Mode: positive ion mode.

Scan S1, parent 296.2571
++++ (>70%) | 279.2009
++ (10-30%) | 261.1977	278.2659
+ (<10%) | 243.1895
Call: Ion formula C18H34NO2+; adduct and structure open. A better scan would help confirm this. Much of the strong signal is not assigned to this ion. Retention time: 386 s.

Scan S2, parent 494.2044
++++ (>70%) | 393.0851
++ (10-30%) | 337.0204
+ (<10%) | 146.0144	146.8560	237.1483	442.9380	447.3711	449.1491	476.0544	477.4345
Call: Tentative formulas, best first: C30H28N3O4+ (54% of fragment height). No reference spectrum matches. Retention time: 373 s.

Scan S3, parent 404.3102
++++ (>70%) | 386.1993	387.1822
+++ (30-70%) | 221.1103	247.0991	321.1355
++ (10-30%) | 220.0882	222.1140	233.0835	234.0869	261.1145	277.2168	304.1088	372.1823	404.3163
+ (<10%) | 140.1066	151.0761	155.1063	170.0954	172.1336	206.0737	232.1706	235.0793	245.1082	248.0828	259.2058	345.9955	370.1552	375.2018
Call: Fragments with one fitting formula: 172.1336 C9H18NO2+, 140.1066 C8H14NO+. No formula scored well. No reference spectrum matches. Retention time: 381 s.

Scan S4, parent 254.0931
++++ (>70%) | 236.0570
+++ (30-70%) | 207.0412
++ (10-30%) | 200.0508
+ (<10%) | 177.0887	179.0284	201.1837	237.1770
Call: Ion formula C13H17ClNO2+; adduct and structure open. A better scan would help confirm this. Much of the strong signal is not assigned to this ion. Retention time: 378 s.

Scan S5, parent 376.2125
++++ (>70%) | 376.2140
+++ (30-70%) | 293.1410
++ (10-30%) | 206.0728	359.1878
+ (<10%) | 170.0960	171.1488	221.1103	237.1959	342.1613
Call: C21H31ClN3O+; most likely C21H30ClN3O as [M+H]+. No structure assigned. Confidence 0.78. Retention time: 399 s.
Peak formulas, by exact mass: m/z 170.0960 C12H12N+; m/z 171.1488 C9H19N2O+; m/z 206.0728 C12H13ClN+; m/z 237.1959 C14H25N2O+; m/z 293.1410 C16H22ClN2O+ (loss of C5H9N); m/z 359.1878 C21H28ClN2O+ (loss of NH3); m/z 376.2140 C21H31ClN3O+ (precursor)

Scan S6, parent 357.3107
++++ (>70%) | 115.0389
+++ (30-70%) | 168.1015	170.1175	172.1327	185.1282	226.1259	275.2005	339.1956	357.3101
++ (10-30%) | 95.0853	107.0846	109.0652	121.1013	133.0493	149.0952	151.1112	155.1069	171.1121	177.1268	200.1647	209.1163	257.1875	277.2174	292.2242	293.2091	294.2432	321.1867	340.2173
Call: Tentative composition C20H41N2O3+. A better scan would help confirm this. Confidence 0.58. Retention time: 383 s.
Peak formulas, by exact mass: m/z 95.0853 C7H11+; m/z 107.0846 C8H11+; m/z 109.0652 C7H9O+; m/z 115.0389 C5H7O3+; m/z 121.1013 C9H13+; m/z 149.0952 C10H13O+; m/z 151.1112 C10H15O+; m/z 155.1069 C9H15O2+; m/z 168.1015 C9H14NO2+; m/z 170.1175 C9H16NO2+; m/z 171.1121 C8H15N2O2+; m/z 172.1327 C9H18NO2+; m/z 177.1268 C12H17O+; m/z 185.1282 C9H17N2O2+; m/z 200.1647 C11H22NO2+; m/z 294.2432 C18H32NO2+ (loss of C2H9NO); m/z 357.3101 C20H41N2O3+ (precursor)

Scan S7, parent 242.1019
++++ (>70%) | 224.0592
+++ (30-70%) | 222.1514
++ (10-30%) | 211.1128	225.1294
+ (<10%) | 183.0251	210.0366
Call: Tentative composition C11H16NO5+. A better scan would help confirm this. Much of the strong signal is not assigned to this ion. Retention time: 388 s.

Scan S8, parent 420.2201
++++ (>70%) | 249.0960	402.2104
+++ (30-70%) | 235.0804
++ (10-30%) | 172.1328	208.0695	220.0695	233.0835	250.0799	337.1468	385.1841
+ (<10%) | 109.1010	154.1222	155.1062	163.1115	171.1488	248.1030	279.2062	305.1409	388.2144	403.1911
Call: Mass differences fit H2O to 402.2104, H2O + NH3 to 385.1841. Fragments with one fitting formula: 172.1328 C9H18NO2+, 171.1488 C9H19N2O+, 163.1115 C11H15O+, 155.1062 C9H15O2+, 154.1222 C9H16NO+. Tentative formulas, best first: C18H31N5NaO5+ (84% of fragment height). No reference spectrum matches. Retention time: 381 s.

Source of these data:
Source: Mus musculus
MS platform: LTQ Orbitrap Velos
Method: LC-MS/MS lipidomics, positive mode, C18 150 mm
Time: 6 days
Extract: MPLEx chloroform/methanol, lipid phase
Strain: C57BL/6J
Treatment: West Nile virus E218A mutant
Material: brain cortex
Data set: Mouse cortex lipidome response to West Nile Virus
Tags: omics, lipidomics, WNV
Accession: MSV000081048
